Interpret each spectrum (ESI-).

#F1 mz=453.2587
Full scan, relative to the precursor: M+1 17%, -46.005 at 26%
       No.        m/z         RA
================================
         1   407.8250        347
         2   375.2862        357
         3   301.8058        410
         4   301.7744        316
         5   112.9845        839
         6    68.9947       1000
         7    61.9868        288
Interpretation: Ion formula C21H36F3N2O5-; adduct and structure open. This ion alone may not settle the call. RT 0.6 min. Collision energy 40.

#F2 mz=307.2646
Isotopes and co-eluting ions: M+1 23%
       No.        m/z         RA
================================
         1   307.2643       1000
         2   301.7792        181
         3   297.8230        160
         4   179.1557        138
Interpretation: Ion formula probably C20H35O2-. RT 0.6 min. Collision energy 40.

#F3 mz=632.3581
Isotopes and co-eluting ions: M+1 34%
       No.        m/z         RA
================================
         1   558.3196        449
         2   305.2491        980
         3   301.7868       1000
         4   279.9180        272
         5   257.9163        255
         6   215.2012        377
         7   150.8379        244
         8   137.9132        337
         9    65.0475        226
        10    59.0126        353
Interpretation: Ion formula probably C31H55NO10P-. RT 1.8 min. Collision energy 40.

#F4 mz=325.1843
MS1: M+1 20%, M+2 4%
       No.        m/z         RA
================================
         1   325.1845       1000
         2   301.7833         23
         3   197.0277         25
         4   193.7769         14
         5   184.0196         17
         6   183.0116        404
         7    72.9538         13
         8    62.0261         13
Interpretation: [M-H]- of C18H30O3S; a weak lead is 4-dodecan-6-ylbenzenesulfonic acid, CCCCCCC(CCCCC)c1ccc(S(=O)(=O)O)cc1 or something close to it. Class: Benzene and substituted derivatives. (p = 0.51). RT 0.4 min. Collision energy 40.
Annotated peaks: 183.0116 C8H7O3S-; 197.0277 C9H9O3S-; 325.1845 precursor
Ranked candidates for C18H30O3S [M-H]-: 0.30 4-dodecan-3-ylbenzenesulfonic acid, CCCCCCCCCC(CC)c1ccc(S(=O)(=O)O)cc1; 0.09 4-dodecan-2-ylbenzenesulfonic acid, CCCCCCCCCCC(C)c1ccc(S(=O)(=O)O)cc1; 0.03 4-dodecan-6-ylbenzenesulfonic acid, CCCCCCC(CCCCC)c1ccc(S(=O)(=O)O)cc1; 0.03 4-(4,6,8-trimethylnonan-3-yl)benzenesulfonic acid, CCC(c1ccc(S(=O)(=O)O)cc1)C(C)CC(C)CC(C)C; 0.55 something else

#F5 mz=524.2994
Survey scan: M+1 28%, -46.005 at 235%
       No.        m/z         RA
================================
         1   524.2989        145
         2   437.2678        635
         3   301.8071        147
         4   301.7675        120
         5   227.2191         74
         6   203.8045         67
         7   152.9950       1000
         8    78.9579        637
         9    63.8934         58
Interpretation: Ion formula probably C24H47NO9P-. This ion alone may not settle the call. (p = 0.56). RT 1.7 min. Collision energy 40.
Annotated peaks: 152.9950 C3H6O5P-; 437.2678 C21H42O7P- (loss of C3H5NO2); 524.2989 precursor

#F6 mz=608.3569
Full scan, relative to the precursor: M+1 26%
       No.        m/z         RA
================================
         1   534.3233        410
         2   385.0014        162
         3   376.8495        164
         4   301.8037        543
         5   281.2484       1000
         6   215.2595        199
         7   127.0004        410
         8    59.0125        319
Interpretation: Ion formula C29H55NO10P-; adduct and structure open. This scan alone may not settle the call. RT 1.9 min. Collision energy 40.

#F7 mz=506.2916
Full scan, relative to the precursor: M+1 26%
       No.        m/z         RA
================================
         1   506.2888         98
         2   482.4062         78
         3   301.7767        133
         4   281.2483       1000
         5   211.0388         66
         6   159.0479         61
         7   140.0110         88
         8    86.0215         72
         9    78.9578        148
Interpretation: C24H45NO8P-; most likely C24H46NO8P as [M-H]-. No structure assigned. Class: Glycerophospholipids. This scan alone may not settle the call. (p = 0.84). RT 1.9 min. Collision energy 40.
Annotated peaks: 140.0110 C2H7NO4P-; 281.2483 C18H33O2-; 506.2888 precursor
Ranked candidates for C24H46NO8P [M-H]-: 0.12 CCCCCCCCC=CCCCCCCCC(=O)OCC(COP(=O)(O)OCCN)OC=O (in silico); 0.07 CCCCCCCCC=CCCCCCCCC(=O)OC(COC=O)COP(=O)(O)OCCN (in silico); 0.81 something else

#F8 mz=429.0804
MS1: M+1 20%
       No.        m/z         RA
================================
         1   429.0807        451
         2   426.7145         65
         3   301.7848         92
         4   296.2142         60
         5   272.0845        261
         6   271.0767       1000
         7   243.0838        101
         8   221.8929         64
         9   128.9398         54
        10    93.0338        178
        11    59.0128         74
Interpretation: [M-H]- of C25H18O5S; a weak lead is O=C1C=CC(=C(c2ccc(O)cc2)c2ccccc2S(=O)(=O)Oc2ccccc2)C=C1 or something close to it. (p = 0.51). RT 0.6 min. Collision energy 40.
Annotated peaks: 59.0128 C2H3O2-; 93.0338 C6H5O-; 271.0767 C19H11O2-; 272.0845 C19H12O2-•; 429.0807 precursor
Ranked candidates for C25H18O5S [M-H]-: 0.42 O=C1C=CC(=C(c2ccc(O)cc2)c2ccccc2S(=O)(=O)Oc2ccccc2)C=C1; 0.03 O=S1(=O)OC(c2ccc(O)cc2)(c2ccc(O)cc2)c2cccc(-c3ccccc3)c21 (in silico); 0.03 O=S(=O)(O)c1ccc2c(c1)C(c1ccc(O)cc1)(c1ccc(O)cc1)c1ccccc1-2 (in silico); 0.52 something else

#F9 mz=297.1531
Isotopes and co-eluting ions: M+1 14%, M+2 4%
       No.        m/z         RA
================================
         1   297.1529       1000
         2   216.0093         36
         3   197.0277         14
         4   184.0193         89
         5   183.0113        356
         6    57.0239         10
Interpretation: Reads as metal adduct ion. (p = 0.59). RT 0.7 min. Collision energy 40.

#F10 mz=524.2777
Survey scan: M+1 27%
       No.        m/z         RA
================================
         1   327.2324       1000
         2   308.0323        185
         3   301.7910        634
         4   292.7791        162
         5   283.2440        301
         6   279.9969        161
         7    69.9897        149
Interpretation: C27H43NO7P-; most likely C27H44NO7P as [M-H]-. No structure assigned. Class: Glycerophospholipids. This scan alone may not settle the call. (p = 0.93). RT 1.2 min. Collision energy 40.
Annotated peaks: 327.2324 C22H31O2-

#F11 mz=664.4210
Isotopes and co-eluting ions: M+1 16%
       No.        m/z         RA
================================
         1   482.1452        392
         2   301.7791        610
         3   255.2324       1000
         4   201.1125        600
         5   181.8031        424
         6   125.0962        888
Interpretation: C33H63NO10P-; most likely C33H64NO10P as [M-H]-. No structure assigned. (p = 0.91). RT 1.7 min. Collision energy 40.
Annotated peaks: 125.0962 C8H13O-; 201.1125 C10H17O4-; 255.2324 C16H31O2-
Ranked candidates for C33H64NO10P [M-H]-: 0.21 CCCCCCCCCCCCCCCC(=O)OCC(COP(=O)(O)OCCN(C)C)OC(=O)CCCCCCCC(=O)OC; 0.79 something else

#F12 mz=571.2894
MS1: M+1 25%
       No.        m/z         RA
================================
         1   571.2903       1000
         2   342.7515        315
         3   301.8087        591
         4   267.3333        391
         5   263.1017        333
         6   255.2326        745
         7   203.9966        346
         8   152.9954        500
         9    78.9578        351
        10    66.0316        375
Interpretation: Tentatively the lipid LPI 16:0 (C25H49O12P, [M-H]-). RT 1.1 min. Collision energy 40.

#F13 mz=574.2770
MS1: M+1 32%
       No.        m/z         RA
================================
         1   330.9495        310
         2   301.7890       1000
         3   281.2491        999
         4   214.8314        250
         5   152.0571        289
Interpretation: Ion formula probably C25H46NNaO10P-. This ion alone may not settle the call. Some main peaks are unassigned, so the spectrum may be mixed. RT 2.0 min. Collision energy 40.

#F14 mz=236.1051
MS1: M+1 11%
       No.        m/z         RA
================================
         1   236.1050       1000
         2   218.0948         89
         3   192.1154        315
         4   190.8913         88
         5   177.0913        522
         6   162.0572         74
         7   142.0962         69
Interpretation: Mass differences fit H2O to 218.0948, CO2 to 192.1154. RT 0.5 min. Collision energy 40.

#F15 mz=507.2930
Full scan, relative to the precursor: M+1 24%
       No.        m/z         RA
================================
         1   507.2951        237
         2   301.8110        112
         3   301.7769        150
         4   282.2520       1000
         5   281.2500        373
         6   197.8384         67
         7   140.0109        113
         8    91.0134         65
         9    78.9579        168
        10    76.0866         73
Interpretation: Ion formula C24H45NO8P-; adduct and structure open. The selected precursor is its M+1 isotope peak. RT 2.0 min. Collision energy 40.

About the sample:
Organism or sample type: Homo sapiens
Instrument: Thermo Q Exactive HF hybrid Orbitrap
Material: A549 cells
Time: 4 days
Treatment: mock infection (DMEM only)
Strain: A549
Data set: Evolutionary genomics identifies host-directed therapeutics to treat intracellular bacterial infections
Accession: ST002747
